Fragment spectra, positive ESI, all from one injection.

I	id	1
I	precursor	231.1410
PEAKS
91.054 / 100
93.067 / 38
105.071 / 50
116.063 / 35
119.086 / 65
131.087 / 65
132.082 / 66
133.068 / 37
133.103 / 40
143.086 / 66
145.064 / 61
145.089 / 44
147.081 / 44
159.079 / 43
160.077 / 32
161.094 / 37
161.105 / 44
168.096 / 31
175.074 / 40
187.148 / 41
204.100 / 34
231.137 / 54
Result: Unassigned. Observed at 391 s. CE 15.

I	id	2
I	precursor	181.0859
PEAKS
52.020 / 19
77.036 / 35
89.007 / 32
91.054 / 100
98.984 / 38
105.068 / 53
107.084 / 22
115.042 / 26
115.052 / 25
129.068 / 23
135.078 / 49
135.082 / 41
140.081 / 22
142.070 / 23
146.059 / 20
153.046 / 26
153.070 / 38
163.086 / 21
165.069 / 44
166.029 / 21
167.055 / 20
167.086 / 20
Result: Ion formula probably C10H13O3+. Much of the strong signal is not assigned to this ion. Observed at 392 s. CE 15.

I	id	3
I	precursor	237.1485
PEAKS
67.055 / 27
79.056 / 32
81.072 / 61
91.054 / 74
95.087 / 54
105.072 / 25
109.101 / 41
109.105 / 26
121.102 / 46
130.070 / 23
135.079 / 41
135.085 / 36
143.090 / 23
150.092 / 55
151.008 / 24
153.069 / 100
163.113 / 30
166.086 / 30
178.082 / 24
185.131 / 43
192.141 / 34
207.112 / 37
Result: Ion formula C14H21O3+; adduct and structure open. Much of the strong signal is not assigned to this ion. Observed at 395 s. CE 15.

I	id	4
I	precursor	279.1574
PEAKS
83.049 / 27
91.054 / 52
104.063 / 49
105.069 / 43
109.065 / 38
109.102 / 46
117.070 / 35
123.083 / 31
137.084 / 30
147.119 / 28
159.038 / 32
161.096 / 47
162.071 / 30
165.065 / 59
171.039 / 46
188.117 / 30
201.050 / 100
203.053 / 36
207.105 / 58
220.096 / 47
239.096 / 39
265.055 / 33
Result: By mass alone: 117.070 C9H9+, 109.102 C8H13+. The spectrum may be mixed. Observed at 396 s. CE 15.

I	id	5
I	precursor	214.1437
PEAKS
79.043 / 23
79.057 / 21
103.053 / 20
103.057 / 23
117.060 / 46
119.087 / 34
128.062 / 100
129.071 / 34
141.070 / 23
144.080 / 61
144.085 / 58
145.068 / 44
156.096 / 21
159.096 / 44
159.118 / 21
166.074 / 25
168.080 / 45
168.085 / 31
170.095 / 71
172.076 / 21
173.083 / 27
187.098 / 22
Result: Ion formula probably C11H20NO3+. Much of the strong signal is not assigned to this ion. Observed at 400 s. CE 15.

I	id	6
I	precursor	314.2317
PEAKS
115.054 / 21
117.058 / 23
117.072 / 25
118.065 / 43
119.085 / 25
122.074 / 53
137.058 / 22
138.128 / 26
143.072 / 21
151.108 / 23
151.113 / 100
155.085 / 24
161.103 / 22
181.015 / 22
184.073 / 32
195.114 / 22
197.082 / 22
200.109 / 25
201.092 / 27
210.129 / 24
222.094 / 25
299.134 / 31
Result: By mass alone: 138.128 C9H16N+. Observed at 401 s. CE 15.

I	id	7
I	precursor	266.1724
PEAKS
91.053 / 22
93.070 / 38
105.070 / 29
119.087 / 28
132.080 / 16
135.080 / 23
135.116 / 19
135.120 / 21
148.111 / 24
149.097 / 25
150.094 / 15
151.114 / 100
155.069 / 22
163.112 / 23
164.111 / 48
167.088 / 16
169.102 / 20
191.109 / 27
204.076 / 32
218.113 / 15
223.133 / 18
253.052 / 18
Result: Unknown. Observed at 409 s. CE 15.

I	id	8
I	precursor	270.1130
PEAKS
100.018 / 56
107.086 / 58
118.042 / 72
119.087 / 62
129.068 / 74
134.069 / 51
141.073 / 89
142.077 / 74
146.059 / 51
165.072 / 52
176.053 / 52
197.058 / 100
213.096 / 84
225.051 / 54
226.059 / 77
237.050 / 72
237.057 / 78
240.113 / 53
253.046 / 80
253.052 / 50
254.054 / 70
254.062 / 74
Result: Ion formula probably C16H16NO3+. Observed at 413 s. CE 15.

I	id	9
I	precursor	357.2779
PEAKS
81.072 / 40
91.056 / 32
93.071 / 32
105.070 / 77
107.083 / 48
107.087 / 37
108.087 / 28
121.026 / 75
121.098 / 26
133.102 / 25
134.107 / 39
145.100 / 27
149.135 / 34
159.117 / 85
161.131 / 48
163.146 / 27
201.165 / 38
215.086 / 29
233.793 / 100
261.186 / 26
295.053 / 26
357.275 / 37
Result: Ion formula probably C24H37O2+. Much of the strong signal is not assigned to this ion. Observed at 417 s. CE 15.

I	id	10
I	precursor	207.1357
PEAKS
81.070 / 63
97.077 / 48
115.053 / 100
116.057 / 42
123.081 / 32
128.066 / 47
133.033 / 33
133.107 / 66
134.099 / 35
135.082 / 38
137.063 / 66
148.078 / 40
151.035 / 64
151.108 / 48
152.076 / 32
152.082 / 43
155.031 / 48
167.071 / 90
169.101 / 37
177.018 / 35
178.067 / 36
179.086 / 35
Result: Unknown. The spectrum may be mixed. Observed at 421 s. CE 15.

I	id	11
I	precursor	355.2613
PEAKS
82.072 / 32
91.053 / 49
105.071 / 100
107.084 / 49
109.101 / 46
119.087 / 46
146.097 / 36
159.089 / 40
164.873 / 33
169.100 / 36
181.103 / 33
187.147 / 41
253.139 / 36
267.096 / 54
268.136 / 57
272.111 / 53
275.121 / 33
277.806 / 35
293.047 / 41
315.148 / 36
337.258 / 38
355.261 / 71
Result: By mass alone: 146.097 C10H12N+, 105.071 C8H9+. Observed at 430 s. CE 15.

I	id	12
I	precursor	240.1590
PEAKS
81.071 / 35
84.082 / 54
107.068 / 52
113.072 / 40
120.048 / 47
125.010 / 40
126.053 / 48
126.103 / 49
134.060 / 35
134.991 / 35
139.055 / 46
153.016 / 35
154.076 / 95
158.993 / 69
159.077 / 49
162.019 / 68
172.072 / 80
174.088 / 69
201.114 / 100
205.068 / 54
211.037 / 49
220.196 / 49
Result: Ion formula probably C13H22NO3+. A better scan would help confirm this. Much of the strong signal is not assigned to this ion. Observed at 431 s. CE 15.

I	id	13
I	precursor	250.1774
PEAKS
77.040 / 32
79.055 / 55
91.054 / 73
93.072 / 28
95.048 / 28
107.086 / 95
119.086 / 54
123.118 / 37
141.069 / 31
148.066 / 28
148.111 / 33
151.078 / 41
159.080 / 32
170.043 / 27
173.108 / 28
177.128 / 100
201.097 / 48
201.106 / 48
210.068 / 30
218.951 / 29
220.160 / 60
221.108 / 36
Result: By mass alone: 123.118 C9H15+. Observed at 434 s. CE 15.

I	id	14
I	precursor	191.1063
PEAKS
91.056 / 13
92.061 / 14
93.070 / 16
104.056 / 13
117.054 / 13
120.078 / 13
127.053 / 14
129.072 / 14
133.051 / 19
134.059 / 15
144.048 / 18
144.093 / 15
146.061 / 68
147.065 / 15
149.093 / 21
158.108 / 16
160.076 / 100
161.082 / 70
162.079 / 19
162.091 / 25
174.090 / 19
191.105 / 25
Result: Ion formula probably C12H15O2+. A better scan would help confirm this. Much of the strong signal is not assigned to this ion. Observed at 434 s. CE 15.

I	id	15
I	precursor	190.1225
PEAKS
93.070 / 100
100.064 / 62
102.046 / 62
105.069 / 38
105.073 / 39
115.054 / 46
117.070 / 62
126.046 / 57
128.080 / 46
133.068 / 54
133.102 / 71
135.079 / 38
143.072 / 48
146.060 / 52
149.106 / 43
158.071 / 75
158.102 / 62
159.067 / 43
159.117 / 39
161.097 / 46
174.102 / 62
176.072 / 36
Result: Ion formula probably C12H16NO+. Observed at 439 s. CE 15.

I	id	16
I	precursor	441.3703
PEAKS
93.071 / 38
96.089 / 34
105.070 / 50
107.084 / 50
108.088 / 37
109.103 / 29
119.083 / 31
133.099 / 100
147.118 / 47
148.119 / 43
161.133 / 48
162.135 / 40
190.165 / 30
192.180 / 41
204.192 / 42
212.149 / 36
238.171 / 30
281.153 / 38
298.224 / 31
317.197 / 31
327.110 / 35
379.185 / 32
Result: Ion formula probably C30H49O2+. A better scan would help confirm this. Much of the strong signal is not assigned to this ion. Observed at 443 s. CE 15.

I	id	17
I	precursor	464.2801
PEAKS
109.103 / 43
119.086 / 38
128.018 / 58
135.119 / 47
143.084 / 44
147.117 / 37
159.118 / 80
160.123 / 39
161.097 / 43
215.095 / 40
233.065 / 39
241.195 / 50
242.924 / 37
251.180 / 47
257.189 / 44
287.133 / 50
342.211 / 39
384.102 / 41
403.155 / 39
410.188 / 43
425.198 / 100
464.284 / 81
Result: Ion formula probably C26H42NO4S+. A better scan would help confirm this. Observed at 446 s. CE 15.
Peak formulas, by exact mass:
  464.284 C26H42NO4S+ precursor
  342.211 C18H32NO3S+ (loss of C8H10O)
  287.133 C14H23O4S+ (loss of C12H19N)
  257.189 C18H25O+
  251.180 C19H23+
  241.195 C18H25+
  233.065 C13H13O2S+
  161.097 C11H13O+
  159.118 C12H15+
  147.117 C11H15+
  143.084 C11H11+
  128.018 C5H6NOS+
  119.086 C9H11+

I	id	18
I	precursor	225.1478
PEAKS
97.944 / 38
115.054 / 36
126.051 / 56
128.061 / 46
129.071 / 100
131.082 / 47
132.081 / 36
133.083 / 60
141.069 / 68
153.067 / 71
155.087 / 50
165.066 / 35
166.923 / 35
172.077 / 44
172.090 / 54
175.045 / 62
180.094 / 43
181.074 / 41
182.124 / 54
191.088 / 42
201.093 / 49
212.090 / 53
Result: Unassigned. The spectrum may be mixed. Observed at 451 s. CE 15.

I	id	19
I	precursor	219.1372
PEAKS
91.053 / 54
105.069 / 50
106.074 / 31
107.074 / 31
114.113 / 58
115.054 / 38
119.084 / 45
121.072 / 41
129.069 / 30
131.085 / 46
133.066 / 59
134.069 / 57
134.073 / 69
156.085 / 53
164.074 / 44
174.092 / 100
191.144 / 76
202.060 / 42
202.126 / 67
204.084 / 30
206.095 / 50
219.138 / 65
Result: Ion formula probably C14H19O2+. A better scan would help confirm this. Much of the strong signal is not assigned to this ion. The spectrum may be mixed. Observed at 455 s. CE 15.

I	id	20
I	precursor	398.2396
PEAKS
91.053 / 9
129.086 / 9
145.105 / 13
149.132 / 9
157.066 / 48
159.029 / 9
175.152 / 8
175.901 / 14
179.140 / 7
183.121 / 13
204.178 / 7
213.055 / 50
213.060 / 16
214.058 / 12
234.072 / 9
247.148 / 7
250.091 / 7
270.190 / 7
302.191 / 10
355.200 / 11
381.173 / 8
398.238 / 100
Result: Ion formula probably C21H33N3NaO3+. Another ion of the same compound would help confirm this. Observed at 464 s. CE 15.

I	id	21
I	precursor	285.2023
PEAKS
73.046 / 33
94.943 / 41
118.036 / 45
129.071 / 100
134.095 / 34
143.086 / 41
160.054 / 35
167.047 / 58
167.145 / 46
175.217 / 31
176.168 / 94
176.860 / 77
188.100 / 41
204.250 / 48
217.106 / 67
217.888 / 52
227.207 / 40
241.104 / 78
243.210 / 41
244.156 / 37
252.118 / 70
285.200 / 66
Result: By mass alone: 167.145 C11H19O+. Observed at 484 s. CE 15.

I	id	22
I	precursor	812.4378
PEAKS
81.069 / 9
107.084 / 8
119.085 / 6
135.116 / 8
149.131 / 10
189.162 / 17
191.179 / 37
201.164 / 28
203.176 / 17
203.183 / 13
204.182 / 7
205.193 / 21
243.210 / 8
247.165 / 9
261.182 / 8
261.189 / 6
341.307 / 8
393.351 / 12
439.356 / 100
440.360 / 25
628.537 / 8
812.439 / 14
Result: [M+NH4]+ of C41H62O15; a weak lead is Betavulgaroside IV, CC1(C)CCC2(C(=O)O)CCC3(C)C(=CCC4C5(C)CCC(OC6OC(C(=O)O)C(O)C(OC(OCC(=O)O)C(O)C(=O)O)C6O)C(C)(C)C5CCC43C)C2C1 or something close to it. Class: Prenol lipids. Observed at 489 s. CE 15.
Peak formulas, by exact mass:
  812.439 C41H66NO15+ precursor
  439.356 C30H47O2+
  393.351 C29H45+
  341.307 C21H41O3+
  243.210 C18H27+
  205.193 C15H25+
  201.164 C15H21+
  191.179 C14H23+
  189.162 C14H21+
  135.116 C10H15+
  119.085 C9H11+
  107.084 C8H11+
  81.069 C6H9+
Candidates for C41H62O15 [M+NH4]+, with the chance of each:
  Betavulgaroside IV, CC1(C)CCC2(C(=O)O)CCC3(C)C(=CCC4C5(C)CCC(OC6OC(C(=O)O)C(O)C(OC(OCC(=O)O)C(O)C(=O)O)C6O)C(C)(C)C5CCC43C)C2C1: 43%
  CC1C(OC2OC(C(=O)O)C(O)C(O)C2OC2OC(C(=O)O)C(O)C(O)C2O)CCC2(C)C1CCC1(C)C2CC=C2C3CC(C)(C(=O)O)CCC3(C)CCC21C: 7%
  something else: 50%

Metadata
Acquired on: Waters SYNAPT G2-S
